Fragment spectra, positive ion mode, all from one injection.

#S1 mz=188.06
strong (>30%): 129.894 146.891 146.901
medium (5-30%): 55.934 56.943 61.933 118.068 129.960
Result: Likely inorganic or metal-containing ion. tR 19.3 min.

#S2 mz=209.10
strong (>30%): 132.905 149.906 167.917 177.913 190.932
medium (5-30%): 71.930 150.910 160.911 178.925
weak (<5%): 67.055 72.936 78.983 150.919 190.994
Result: Likely inorganic or metal-containing ion. tR 19.3 min.

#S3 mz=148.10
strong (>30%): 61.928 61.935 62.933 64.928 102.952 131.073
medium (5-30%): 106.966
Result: Likely inorganic or metal-containing ion. A better scan would help confirm this. tR 19.3 min.

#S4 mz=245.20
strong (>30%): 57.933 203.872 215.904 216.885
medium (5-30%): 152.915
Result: Likely inorganic or metal-containing ion. A better scan would help confirm this. tR 19.3 min.

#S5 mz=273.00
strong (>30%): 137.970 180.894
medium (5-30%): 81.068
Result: Likely inorganic or metal-containing ion. A better scan would help confirm this. tR 19.3 min.

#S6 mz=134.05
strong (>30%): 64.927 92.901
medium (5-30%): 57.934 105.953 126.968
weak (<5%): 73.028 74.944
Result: Likely inorganic or metal-containing ion. tR 19.3 min.

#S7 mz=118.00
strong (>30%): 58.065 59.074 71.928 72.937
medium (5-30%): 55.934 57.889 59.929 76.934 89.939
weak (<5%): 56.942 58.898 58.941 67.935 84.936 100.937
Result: Likely inorganic or metal-containing ion. tR 19.3 min.

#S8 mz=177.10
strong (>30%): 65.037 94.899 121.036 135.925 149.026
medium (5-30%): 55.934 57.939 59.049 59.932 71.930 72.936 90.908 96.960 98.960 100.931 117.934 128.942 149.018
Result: Likely inorganic or metal-containing ion. A better scan would help confirm this. tR 19.3 min.

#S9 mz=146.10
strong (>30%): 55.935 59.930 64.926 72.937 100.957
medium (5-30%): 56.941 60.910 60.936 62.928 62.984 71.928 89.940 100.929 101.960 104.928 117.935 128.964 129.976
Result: Likely inorganic or metal-containing ion. tR 19.3 min.

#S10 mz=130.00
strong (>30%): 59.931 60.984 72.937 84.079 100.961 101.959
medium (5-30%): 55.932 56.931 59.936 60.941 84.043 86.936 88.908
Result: Likely inorganic or metal-containing ion. A better scan would help confirm this. tR 19.3 min.

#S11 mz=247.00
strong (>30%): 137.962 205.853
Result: Likely inorganic or metal-containing ion. A better scan would help confirm this. tR 19.3 min.

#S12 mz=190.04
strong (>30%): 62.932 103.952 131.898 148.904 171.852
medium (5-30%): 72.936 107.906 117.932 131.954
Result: Likely inorganic or metal-containing ion. A better scan would help confirm this. tR 19.3 min.

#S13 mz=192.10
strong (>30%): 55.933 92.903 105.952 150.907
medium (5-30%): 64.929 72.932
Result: Likely inorganic or metal-containing ion. A better scan would help confirm this. tR 19.3 min.

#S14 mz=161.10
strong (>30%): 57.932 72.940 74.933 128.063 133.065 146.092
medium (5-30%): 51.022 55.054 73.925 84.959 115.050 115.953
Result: Likely inorganic or metal-containing ion. A better scan would help confirm this. tR 19.3 min.

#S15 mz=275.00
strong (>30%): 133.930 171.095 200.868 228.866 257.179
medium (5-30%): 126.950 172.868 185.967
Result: Likely inorganic or metal-containing ion. A better scan would help confirm this. tR 19.3 min.

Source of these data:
Species: Mus musculus
Mass spectrometer: ABI Sciex 5600 TripleTOF
Genotype: wild type
Treatment: none (chow diet)
Material: serum
This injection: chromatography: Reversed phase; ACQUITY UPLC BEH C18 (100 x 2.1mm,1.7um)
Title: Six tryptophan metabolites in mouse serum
